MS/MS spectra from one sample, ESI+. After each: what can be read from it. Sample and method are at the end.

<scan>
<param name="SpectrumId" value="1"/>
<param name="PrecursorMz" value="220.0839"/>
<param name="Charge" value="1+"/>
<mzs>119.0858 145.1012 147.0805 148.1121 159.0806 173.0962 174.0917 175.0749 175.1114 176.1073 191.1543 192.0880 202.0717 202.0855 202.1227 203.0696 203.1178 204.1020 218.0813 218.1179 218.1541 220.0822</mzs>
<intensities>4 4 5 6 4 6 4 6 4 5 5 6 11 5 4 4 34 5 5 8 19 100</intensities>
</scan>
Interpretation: Losses from the precursor: CO to 192.0880. Best ion formula, uncertain: C9H10N5O2+. The call may need more than this one scan. Elutes at 3.4 min.

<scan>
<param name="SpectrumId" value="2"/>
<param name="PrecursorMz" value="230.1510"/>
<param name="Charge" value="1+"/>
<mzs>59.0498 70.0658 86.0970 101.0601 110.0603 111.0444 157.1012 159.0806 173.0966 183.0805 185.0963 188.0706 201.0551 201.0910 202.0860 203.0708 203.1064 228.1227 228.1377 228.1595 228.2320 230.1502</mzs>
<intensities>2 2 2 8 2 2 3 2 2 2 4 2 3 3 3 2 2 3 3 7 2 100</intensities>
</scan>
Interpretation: Fragments with one fitting formula: 101.0601 C5H9O2+, 86.0970 C5H12N+, 70.0658 C4H8N+, 59.0498 C3H7O+. Formula: undetermined. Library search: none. Elutes at 3.4 min.

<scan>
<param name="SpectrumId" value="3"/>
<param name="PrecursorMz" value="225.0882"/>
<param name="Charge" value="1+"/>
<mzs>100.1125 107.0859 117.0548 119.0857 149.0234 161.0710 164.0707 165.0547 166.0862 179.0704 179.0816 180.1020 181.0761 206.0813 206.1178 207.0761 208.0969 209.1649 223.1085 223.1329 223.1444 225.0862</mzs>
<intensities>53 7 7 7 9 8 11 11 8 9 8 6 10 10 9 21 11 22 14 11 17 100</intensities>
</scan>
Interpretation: Losses from the precursor: CH2O2 to 179.0816, CH2O2 + H2O to 161.0710. Fragments with one fitting formula: 119.0857 C9H11+, 117.0548 C5H9O3+, 107.0859 C8H11+. Formula: undetermined. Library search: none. Elutes at 3.3 min.

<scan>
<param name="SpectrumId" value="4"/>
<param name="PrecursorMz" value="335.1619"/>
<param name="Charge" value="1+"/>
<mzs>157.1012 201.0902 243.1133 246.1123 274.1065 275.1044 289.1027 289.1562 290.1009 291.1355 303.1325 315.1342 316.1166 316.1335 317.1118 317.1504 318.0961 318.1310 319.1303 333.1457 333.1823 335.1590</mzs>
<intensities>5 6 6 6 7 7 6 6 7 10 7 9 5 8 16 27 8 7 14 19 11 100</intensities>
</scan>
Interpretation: Losses from the precursor: H2O to 317.1504, CH2O2 to 289.1562. Fragments with one fitting formula: 157.1012 C12H13+. Formula: undetermined. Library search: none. Elutes at 3.4 min.

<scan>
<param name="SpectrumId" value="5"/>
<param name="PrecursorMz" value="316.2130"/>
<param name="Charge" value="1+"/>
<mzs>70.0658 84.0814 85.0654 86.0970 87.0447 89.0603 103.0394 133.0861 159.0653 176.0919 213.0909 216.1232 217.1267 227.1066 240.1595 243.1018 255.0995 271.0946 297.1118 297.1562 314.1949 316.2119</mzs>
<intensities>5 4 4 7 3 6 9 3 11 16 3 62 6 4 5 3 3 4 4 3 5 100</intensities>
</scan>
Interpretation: C16H30NO5+; most likely C16H29NO5 as [M+H]+. No structure assigned. Confidence 0.90. Elutes at 3.3 min.
Structure candidates for C16H29NO5 [M+H]+, most likely first: COC(=O)CCC(=O)OCCN1C(C)(C)CC(O)CC1(C)C: 0.38; C=C(CC(=O)OC)OOCCN1C(C)(C)CC(O)CC1(C)C: 0.21; something else: 0.41

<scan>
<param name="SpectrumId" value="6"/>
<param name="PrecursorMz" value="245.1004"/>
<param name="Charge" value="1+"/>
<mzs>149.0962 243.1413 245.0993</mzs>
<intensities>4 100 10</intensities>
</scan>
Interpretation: The ion is C9H18NaO6+. This ion alone may not settle the call. Much of the strong signal is not assigned to this ion. Elutes at 3.3 min.

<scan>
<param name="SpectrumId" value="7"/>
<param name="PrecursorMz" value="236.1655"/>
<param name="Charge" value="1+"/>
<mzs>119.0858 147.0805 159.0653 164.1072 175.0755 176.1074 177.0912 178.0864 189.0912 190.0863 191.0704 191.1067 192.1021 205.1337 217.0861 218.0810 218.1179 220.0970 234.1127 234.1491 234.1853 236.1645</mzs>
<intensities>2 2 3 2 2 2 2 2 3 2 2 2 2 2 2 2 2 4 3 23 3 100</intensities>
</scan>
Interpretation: Best ion formula, uncertain: C14H22NO2+. Elutes at 3.5 min.

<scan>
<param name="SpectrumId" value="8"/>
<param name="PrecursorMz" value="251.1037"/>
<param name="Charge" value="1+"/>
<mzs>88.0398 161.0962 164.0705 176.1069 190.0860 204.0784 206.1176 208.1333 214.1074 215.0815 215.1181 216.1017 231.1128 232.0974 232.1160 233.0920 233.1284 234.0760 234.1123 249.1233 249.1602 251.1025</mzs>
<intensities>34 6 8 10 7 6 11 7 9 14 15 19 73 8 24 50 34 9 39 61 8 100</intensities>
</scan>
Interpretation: Losses from the precursor: NH3 to 234.0760, H2O to 233.0920, 2 H2O to 215.0815. Best ion formula, uncertain: C12H15N2O4+. Elutes at 3.2 min.

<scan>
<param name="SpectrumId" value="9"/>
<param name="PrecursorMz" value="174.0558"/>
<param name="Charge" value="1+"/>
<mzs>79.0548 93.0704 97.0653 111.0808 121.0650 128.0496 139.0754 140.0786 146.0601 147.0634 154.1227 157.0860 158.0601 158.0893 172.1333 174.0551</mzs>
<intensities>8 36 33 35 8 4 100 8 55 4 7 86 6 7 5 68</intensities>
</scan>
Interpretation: Losses from the precursor: CO to 146.0601. C10H8NO2+; most likely C10H7NO2 as [M+H]+. No structure assigned. Much of the strong signal is not assigned to this ion. Elutes at 3.2 min.

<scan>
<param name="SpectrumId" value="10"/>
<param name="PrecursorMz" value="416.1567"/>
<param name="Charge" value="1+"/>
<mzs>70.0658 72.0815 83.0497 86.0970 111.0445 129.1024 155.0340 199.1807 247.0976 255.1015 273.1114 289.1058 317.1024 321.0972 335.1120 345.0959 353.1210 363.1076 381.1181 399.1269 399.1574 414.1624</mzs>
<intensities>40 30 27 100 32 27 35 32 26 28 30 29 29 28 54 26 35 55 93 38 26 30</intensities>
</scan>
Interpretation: Losses from the precursor: H2O + NH3 to 381.1181. Best ion formula, uncertain: C18H26NO10+. Confidence 0.57. Elutes at 3.4 min.

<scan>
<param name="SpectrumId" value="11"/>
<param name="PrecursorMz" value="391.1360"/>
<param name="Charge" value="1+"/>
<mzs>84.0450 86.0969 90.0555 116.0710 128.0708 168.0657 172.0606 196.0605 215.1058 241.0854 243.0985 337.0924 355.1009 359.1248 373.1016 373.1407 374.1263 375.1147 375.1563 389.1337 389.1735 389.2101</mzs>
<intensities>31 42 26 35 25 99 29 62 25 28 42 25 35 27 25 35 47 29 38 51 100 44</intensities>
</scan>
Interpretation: Fragments with one fitting formula: 116.0710 C5H10NO2+, 90.0555 C3H8NO2+, 86.0969 C5H12N+, 84.0450 C4H6NO+. Formula: undetermined. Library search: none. Elutes at 3.4 min.

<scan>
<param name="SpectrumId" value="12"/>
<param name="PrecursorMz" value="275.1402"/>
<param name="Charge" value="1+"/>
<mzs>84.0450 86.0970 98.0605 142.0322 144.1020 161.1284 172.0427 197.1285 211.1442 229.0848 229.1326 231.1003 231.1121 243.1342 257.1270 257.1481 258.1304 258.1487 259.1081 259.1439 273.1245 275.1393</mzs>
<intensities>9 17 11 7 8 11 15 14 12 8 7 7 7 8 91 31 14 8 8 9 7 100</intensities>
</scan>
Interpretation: Best ion formula, uncertain: C15H19N2O3+. Elutes at 3.2 min.

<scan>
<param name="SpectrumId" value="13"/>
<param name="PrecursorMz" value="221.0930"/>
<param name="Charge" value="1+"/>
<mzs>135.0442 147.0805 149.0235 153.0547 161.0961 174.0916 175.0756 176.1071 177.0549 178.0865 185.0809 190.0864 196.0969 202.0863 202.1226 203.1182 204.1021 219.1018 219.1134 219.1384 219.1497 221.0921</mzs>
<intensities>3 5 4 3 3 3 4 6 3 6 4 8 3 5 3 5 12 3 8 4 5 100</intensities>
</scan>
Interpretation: Losses from the precursor: HNCO to 178.0865. Best ion formula, uncertain: C11H13N2O3+. Elutes at 3.2 min.

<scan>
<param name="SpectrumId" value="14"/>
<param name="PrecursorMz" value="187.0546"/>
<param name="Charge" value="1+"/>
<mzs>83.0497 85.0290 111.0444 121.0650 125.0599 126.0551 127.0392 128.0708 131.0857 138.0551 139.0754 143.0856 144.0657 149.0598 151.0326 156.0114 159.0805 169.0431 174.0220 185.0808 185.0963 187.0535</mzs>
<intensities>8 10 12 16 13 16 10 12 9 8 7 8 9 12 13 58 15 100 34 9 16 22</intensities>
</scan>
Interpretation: Losses from the precursor: H2O to 169.0431, CH5N to 156.0114, 2 H2O to 151.0326. C7H11N2O2S+; most likely C7H10N2O2S as [M+H]+. No structure assigned. Confidence 0.87. Elutes at 3.1 min.

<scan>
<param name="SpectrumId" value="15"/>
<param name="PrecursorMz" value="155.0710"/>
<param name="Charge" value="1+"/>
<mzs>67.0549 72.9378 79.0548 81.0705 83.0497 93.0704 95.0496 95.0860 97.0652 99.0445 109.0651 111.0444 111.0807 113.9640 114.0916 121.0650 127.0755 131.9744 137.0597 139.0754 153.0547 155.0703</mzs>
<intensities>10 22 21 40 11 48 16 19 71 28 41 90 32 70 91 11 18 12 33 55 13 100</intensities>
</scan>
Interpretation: Losses from the precursor: H2O to 137.0597, CO2 to 111.0807, CH2O2 to 109.0651, C2H2O3 to 81.0705. C8H11O3+; most likely C8H10O3 as [M+H]+. No structure assigned. Confidence 0.77. Elutes at 3.3 min.

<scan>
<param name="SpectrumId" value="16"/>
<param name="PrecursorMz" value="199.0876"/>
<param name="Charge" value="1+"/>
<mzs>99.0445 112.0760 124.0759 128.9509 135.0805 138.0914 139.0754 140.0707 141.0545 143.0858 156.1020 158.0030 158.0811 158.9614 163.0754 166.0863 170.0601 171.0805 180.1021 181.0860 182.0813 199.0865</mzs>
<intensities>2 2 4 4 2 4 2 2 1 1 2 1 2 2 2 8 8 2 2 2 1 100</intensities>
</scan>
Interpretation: Best ion formula, uncertain: C12H11N2O+. The call may need more than this one scan. Elutes at 3.4 min.

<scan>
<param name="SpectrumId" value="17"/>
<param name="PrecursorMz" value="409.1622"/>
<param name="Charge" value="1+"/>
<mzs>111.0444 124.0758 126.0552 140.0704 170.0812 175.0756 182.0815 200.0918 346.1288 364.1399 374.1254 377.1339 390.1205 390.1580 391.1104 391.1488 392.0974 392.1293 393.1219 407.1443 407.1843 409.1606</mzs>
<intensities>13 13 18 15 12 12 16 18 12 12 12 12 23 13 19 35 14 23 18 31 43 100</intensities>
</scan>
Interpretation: Losses from the precursor: H2O + NH3 to 374.1254, CH3NO to 364.1399. Fragments with one fitting formula: 111.0444 C6H7O2+. Formula: undetermined. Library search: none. Elutes at 3.4 min.

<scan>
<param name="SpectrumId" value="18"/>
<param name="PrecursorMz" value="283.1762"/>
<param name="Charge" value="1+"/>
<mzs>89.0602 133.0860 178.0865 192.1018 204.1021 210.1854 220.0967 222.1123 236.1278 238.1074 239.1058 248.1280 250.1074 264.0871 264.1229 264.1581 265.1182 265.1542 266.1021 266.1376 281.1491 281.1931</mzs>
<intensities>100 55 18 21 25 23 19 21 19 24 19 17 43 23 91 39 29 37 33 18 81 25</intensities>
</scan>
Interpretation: Fragments with one fitting formula: 89.0602 C4H9O2+. Formula: undetermined. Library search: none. Elutes at 3.3 min.

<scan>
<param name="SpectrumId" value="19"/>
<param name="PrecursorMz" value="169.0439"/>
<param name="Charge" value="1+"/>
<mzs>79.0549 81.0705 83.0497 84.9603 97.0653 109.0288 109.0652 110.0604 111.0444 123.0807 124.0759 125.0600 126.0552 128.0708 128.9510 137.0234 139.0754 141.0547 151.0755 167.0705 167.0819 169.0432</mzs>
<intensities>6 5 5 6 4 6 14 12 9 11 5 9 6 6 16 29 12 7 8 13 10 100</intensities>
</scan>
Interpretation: Fragments with one fitting formula: 110.0604 C6H8NO+, 109.0652 C7H9O+, 83.0497 C5H7O+, 81.0705 C6H9+, 79.0549 C6H7+. Formula: undetermined. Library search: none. Elutes at 3.3 min.

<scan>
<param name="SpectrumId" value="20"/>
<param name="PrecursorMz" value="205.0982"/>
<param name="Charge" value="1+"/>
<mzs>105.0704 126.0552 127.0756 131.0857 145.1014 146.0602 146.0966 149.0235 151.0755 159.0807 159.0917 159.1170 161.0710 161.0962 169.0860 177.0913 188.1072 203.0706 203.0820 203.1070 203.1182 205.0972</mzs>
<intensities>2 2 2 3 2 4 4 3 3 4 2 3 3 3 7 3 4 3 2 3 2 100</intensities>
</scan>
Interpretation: Losses from the precursor: CH2O2 to 159.0917. Best ion formula, uncertain: C11H13N2O2+. Confidence 0.85. Elutes at 3.5 min.
Structure candidates for C11H12N2O2 [M+H]+, most likely first: Tryptophan, NC(Cc1c[nH]c2ccccc12)C(=O)O: 0.07; 1-oxa-2,3-diazacyclotetradeca-3,5,8,10,12-pentaen-7-one, O=C1C=CC=CC=CCONN=CC=C1: 0.04; Vasicinol, Oc1ccc2c(c1)CN1CCC(O)C1=N2: 0.04; something else: 0.85

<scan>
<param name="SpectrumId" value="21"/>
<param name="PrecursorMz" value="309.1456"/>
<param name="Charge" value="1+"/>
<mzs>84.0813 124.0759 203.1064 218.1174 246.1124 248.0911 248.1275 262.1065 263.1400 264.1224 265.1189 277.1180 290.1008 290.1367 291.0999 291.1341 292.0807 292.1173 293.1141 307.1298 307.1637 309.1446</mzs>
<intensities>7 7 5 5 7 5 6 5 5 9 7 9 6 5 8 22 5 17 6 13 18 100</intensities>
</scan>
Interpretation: Losses from the precursor: H2O to 291.1341, CH4O to 277.1180, CH2O2 to 263.1400. Best ion formula, uncertain: C15H21N2O5+. Confidence 0.58. Elutes at 3.2 min.

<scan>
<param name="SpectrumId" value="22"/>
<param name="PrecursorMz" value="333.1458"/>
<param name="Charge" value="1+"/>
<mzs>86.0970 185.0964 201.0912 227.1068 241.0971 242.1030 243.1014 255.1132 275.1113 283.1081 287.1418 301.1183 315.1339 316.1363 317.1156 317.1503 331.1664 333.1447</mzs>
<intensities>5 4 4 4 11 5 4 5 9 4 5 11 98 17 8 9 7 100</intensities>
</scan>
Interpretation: Losses from the precursor: H2O to 315.1339, CH4O to 301.1183. C17H21N2O5+; most likely C17H20N2O5 as [M+H]+. No structure assigned. Confidence 0.77. Elutes at 3.3 min.

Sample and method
Listed for the study as a whole: Synechococcus, environmental samples
MS platform: Q Exactive HF-X
Preparation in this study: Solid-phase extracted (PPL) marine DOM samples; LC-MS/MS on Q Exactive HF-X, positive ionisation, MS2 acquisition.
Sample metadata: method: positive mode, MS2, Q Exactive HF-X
Dataset: DOM Interlab-LCMS 2021 - lab 18
MassIVE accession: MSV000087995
